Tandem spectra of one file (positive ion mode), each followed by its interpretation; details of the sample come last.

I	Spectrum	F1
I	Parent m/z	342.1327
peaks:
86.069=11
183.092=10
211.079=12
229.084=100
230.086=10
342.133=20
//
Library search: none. Ranked ion formulas (unconfirmed): C12H25NO8P+, score 0.15. Retention 144 s.

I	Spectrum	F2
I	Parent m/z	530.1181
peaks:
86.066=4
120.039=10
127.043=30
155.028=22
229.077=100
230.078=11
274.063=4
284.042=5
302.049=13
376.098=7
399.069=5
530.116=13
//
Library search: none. Ranked ion formulas (unconfirmed): C27H20N3O9+, score 0.11. Retention 160 s.

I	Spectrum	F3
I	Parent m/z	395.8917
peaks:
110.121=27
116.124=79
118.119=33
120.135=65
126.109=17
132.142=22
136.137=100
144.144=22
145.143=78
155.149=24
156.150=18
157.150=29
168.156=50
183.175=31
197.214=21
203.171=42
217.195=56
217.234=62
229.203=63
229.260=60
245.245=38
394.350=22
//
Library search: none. Formula: undetermined. Low-mass fragments fit 145.143 C6H17N4+. Retention 163 s.

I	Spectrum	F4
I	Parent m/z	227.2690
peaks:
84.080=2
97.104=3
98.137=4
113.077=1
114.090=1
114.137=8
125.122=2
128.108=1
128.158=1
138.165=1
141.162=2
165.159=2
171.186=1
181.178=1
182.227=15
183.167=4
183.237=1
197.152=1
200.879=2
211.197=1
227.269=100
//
The ion at 114.137 would be the monomer if this is a proton-bound dimer. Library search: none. Formula: undetermined. Retention 169 s.

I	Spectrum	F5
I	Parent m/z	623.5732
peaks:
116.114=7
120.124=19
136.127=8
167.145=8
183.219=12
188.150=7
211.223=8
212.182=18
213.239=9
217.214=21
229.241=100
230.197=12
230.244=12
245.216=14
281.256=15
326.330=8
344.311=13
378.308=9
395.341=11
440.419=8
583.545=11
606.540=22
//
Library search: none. Formula: undetermined. Low-mass fragments fit 167.145 C11H19O+. Retention 173 s.

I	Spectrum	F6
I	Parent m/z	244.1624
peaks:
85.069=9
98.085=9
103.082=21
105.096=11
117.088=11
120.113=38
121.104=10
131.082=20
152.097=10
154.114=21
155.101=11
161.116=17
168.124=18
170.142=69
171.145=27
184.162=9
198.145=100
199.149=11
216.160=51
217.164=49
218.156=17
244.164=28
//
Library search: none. Formula: undetermined. Low-mass fragments fit 120.113 C4H14N3O+. Retention 185 s.

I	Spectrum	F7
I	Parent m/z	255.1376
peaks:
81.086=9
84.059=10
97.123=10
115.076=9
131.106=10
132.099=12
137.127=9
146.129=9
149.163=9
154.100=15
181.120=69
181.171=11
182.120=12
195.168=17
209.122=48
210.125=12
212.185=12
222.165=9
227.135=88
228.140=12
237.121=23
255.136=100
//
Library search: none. Formula: undetermined. Retention 189 s.

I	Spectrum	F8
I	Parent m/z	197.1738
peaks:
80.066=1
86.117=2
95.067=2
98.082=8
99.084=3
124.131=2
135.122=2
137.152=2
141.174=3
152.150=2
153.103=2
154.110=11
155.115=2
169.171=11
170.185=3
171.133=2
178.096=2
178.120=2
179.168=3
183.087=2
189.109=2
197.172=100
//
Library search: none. Formula: undetermined. Precursor loses C2H4O2 to 137.152. Retention 190 s.

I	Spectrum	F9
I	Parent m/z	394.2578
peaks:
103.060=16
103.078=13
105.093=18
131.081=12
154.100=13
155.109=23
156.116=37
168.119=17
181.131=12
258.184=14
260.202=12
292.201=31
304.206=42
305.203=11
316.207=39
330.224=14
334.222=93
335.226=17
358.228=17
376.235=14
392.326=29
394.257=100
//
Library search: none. Formula: undetermined. Retention 190 s.

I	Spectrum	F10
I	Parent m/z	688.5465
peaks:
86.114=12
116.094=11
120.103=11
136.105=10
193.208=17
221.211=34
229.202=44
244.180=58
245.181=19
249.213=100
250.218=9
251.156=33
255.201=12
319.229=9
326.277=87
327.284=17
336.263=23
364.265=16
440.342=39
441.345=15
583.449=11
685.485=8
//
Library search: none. Formula: undetermined. Low-mass fragments fit 120.103 C5H14NO2+. Retention 192 s.

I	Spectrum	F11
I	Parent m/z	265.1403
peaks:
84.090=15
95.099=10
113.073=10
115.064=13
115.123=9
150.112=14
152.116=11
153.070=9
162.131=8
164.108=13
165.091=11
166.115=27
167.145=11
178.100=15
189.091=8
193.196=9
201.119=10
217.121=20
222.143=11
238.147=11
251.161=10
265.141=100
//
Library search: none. Formula: undetermined. Low-mass fragments fit 150.112 C6H16NO3+, 115.123 C6H15N2+. Retention 201 s.

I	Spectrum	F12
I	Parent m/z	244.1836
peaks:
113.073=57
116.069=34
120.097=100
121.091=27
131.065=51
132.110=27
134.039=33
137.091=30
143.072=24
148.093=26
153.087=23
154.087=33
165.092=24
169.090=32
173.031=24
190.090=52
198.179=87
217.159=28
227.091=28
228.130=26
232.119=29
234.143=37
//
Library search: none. Formula: undetermined. Precursor loses CH2O2 to 198.179. Retention 203 s.

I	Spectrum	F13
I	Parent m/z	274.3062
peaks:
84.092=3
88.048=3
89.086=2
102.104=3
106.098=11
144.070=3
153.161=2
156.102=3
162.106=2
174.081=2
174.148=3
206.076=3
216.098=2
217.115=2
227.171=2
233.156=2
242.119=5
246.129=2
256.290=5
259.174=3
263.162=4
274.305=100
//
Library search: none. Formula: undetermined. Retention 204 s.

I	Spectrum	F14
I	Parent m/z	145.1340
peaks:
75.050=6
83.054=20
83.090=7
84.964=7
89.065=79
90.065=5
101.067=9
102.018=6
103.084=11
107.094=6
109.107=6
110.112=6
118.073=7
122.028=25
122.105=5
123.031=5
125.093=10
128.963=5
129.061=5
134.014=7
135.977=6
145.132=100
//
Best ion formula, uncertain: C7H17N2O+. Some main peaks are unassigned, so the spectrum may be mixed. Retention 207 s.

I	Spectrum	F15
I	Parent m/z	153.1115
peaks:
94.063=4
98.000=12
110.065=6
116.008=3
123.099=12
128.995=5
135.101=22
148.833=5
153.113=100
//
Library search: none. Formula: undetermined. Precursor loses H2O to 135.101. Low-mass fragments fit 135.101 C6H15O3+. Retention 209 s.

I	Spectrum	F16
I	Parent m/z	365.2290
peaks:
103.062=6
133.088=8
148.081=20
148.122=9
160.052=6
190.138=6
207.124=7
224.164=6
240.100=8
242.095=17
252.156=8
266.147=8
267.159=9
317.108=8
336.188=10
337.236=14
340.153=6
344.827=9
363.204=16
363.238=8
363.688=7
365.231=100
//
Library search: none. Formula: undetermined. Precursor loses CO to 337.236. Retention 209 s.

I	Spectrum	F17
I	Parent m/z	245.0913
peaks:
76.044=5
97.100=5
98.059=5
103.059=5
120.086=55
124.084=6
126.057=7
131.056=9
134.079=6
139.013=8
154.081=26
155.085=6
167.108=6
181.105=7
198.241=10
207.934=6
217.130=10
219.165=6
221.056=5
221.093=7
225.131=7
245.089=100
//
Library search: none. Formula: undetermined. Low-mass fragments fit 139.013 C5H3N2O3+, 97.100 C7H13+. Retention 211 s.

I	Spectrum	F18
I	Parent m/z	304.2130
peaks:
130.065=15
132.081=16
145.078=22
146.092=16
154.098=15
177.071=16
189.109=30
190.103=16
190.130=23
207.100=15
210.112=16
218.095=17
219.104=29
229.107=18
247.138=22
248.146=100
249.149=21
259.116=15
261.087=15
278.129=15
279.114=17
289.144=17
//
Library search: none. Formula: undetermined. Low-mass fragments fit 132.081 C9H10N+. Retention 213 s.

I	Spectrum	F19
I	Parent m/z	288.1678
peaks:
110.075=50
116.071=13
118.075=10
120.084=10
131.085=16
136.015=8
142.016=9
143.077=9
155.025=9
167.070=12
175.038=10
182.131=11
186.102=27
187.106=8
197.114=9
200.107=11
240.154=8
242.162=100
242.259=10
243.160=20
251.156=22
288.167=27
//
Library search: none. Formula: undetermined. Precursor loses CH2O2 to 242.162. Low-mass fragments fit 116.071 C5H10NO2+. Retention 214 s.

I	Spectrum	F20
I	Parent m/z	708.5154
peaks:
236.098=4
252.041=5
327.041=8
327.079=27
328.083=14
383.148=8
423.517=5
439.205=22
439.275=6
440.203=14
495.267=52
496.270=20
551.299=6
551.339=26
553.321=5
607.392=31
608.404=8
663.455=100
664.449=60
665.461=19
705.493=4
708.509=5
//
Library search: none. Ranked ion formulas (unconfirmed): C37H75NO9P+, score 0.14. Precursor loses C2H7N to 663.455. Retention 573 s.

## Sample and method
Species: Escherichia coli
Acquired on: maXis 4G
Extract: solid-phase extraction, methanol eluate
Material: culture supernatant
Medium: tryptic soy broth
Project: AMG Bloom Attack
Tags: bacteria, cultures, bloom
Repository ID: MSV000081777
